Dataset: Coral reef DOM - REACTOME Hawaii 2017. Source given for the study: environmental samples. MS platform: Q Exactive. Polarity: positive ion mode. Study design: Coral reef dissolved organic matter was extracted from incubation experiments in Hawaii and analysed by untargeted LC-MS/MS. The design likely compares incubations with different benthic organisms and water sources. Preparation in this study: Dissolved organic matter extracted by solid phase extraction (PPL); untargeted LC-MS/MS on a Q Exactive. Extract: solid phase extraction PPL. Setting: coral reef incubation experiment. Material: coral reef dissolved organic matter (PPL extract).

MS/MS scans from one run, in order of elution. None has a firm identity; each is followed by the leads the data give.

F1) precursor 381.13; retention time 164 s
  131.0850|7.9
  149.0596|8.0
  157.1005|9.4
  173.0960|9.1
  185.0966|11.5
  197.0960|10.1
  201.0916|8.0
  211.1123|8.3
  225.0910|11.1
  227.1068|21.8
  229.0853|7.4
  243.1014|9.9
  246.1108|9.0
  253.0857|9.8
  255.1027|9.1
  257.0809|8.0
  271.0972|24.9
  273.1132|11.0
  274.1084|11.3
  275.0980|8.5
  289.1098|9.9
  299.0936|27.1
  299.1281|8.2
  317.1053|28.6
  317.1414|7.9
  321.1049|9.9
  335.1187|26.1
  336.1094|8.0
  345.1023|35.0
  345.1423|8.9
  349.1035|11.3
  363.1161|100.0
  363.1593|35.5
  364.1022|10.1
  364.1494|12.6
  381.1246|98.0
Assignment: Unknown.

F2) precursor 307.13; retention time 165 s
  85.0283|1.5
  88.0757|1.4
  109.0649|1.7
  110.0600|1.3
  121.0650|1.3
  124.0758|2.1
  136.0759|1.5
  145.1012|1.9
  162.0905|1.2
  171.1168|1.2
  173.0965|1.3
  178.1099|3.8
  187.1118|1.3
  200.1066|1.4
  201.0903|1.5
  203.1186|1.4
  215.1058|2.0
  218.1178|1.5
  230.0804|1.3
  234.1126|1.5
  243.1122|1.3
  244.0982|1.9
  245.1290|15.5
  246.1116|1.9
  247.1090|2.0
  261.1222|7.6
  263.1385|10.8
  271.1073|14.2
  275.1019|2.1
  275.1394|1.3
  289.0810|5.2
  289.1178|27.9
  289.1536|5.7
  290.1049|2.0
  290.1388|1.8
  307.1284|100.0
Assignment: By mass alone: 145.1012 C11H13+, 136.0759 C8H10NO+, 124.0758 C7H10NO+, 109.0649 C7H9O+, 85.0283 C4H5O2+.

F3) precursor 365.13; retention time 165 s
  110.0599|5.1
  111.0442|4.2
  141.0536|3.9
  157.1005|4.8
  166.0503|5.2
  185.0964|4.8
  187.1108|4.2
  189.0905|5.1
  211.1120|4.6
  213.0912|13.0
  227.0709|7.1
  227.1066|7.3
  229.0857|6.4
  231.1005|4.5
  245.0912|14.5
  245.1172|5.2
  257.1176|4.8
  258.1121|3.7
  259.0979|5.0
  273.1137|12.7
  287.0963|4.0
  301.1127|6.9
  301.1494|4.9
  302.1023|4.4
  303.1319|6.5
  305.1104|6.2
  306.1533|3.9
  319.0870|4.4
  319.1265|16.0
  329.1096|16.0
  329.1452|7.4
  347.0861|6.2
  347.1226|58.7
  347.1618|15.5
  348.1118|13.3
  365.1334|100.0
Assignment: Reads as metal adduct ion. Confidence 0.64.

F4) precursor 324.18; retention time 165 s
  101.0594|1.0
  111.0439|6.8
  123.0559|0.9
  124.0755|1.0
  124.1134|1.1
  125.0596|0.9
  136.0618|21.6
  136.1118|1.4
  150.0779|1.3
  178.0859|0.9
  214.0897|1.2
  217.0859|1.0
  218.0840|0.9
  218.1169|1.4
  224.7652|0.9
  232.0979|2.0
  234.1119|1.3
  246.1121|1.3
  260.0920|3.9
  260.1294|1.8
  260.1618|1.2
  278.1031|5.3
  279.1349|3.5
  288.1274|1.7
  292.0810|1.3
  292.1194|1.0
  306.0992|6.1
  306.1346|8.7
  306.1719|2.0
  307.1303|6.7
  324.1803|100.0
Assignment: By mass alone: 150.0779 C6H8N5+, 136.1118 C9H14N+, 136.0618 C5H6N5+, 111.0439 C6H7O2+. Commonly read as 136.0618 (protonated adenine), though other structures fit.

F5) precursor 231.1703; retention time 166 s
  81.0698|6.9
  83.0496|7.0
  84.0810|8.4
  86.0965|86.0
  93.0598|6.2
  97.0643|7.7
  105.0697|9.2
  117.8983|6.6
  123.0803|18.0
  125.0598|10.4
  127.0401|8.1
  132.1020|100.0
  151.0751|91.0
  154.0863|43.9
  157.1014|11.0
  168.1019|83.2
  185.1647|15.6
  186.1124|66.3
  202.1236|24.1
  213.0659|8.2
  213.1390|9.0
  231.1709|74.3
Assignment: By mass alone: 132.1020 C6H14NO2+, 123.0803 C8H11O+, 86.0965 C5H12N+, 84.0810 C5H10N+, 83.0496 C5H7O+, 81.0698 C6H9+. Commonly read as 86.0965 (leucine or isoleucine immonium), though other structures fit.

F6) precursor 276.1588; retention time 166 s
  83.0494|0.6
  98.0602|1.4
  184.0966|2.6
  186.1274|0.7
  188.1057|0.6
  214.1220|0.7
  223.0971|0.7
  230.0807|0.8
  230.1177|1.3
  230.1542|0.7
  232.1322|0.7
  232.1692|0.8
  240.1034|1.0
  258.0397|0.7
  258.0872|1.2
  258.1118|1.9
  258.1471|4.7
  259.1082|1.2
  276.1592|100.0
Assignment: By mass alone: 98.0602 C5H8NO+, 83.0494 C5H7O+.

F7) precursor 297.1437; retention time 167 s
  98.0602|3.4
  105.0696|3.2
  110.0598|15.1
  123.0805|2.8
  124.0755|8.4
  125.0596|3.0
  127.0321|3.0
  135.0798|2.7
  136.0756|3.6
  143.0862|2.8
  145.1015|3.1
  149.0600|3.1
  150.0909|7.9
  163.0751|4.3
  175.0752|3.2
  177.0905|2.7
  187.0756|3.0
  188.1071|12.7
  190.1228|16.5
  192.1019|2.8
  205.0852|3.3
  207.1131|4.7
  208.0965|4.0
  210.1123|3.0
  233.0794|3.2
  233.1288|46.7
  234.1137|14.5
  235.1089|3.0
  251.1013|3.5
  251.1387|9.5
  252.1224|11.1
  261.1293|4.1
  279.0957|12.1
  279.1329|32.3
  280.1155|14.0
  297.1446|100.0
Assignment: By mass alone: 150.0909 C9H12NO+, 145.1015 C11H13+, 136.0756 C8H10NO+, 125.0596 C7H9O2+, 124.0755 C7H10NO+, 123.0805 C8H11O+, 110.0598 C6H8NO+, 105.0696 C8H9+, 98.0602 C5H8NO+.

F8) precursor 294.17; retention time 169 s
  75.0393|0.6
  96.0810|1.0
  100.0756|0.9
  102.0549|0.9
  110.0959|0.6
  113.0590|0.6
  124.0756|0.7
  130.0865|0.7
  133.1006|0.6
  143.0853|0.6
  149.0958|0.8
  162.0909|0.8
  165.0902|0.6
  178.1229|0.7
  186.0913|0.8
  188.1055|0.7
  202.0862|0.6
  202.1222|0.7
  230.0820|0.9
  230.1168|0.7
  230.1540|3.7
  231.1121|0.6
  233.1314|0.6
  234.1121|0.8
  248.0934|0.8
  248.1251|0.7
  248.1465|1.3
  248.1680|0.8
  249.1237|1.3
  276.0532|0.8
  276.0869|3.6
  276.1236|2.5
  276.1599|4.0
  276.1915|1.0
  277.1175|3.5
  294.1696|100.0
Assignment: By mass alone: 149.0958 C10H13O+, 143.0853 C11H11+, 130.0865 C6H12NO2+, 124.0756 C7H10NO+, 102.0549 C4H8NO2+, 100.0756 C5H10NO+, 96.0810 C6H10N+.

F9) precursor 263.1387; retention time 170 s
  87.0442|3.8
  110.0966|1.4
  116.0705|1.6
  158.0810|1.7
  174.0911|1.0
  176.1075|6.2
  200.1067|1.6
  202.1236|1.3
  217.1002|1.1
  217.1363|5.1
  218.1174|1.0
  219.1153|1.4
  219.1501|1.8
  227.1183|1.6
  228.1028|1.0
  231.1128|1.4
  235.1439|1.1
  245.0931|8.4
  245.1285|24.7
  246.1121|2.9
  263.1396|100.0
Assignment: By mass alone: 158.0810 C7H12NO3+, 116.0705 C5H10NO2+, 110.0966 C7H12N+, 87.0442 C4H7O2+.

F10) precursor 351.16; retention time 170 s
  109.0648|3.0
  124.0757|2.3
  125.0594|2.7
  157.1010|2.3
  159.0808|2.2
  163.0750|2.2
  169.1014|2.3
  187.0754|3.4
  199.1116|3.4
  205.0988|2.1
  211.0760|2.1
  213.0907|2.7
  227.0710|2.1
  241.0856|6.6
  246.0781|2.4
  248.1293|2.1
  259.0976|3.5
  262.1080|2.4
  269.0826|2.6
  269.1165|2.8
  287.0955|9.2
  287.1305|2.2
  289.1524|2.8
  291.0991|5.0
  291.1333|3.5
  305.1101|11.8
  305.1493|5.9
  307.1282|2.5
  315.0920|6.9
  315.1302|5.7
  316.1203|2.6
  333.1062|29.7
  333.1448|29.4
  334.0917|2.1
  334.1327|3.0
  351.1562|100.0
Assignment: Probably not a sample metabolite as such: calcium adduct ion, CaC16H27N2O4+. Confidence 0.63.

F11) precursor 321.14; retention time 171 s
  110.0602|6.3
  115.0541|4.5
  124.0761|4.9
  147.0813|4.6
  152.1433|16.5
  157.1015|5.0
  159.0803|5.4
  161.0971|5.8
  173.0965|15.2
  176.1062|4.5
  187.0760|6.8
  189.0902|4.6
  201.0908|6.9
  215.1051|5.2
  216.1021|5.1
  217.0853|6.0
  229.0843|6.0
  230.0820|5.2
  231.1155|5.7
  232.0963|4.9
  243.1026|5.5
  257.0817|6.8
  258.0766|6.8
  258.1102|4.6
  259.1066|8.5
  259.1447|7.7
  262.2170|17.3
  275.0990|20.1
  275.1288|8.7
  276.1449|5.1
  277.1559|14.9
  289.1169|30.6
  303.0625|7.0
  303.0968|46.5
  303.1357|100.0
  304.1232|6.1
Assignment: By mass alone: 110.0602 C6H8NO+.

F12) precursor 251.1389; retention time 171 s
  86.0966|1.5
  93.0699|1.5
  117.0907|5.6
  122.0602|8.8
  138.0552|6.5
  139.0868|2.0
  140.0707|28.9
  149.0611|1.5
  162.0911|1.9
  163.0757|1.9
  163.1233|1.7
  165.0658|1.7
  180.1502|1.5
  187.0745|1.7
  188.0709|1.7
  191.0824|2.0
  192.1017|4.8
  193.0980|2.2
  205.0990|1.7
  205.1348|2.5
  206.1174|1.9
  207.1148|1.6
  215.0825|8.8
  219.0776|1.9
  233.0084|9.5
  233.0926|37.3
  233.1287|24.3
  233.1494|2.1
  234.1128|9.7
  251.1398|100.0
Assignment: By mass alone: 140.0707 C7H10NO2+, 139.0868 C7H11N2O+, 138.0552 C7H8NO2+, 122.0602 C7H8NO+, 117.0907 C6H13O2+.

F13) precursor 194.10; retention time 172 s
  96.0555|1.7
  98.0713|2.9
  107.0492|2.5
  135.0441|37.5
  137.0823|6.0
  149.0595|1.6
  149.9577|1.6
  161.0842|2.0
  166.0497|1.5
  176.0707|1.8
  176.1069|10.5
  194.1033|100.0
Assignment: By mass alone: 98.0713 C4H8N3+.

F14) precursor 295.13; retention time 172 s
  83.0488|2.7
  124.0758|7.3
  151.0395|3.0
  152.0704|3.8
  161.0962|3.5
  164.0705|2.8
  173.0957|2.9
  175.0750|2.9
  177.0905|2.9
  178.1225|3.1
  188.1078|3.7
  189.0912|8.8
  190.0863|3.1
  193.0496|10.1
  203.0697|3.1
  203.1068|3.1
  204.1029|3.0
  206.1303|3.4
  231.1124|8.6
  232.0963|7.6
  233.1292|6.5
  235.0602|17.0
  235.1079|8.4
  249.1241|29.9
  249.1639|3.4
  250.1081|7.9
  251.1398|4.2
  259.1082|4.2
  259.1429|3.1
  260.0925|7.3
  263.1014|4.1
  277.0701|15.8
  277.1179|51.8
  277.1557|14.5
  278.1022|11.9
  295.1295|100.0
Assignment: By mass alone: 152.0704 C8H10NO2+, 124.0758 C7H10NO+, 83.0488 C5H7O+.

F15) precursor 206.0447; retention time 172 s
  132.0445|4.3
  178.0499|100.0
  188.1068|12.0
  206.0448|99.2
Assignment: Unknown.
